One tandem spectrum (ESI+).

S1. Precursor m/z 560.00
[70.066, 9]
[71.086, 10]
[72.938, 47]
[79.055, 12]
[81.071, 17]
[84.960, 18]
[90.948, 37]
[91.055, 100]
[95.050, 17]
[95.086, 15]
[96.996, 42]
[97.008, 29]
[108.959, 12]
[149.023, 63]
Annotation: No annotation. Retention 2085 s.

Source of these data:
Mass spectrometer: Q Exactive
Run type: blank
Study: Sewage Sludge samples from March-June 2020
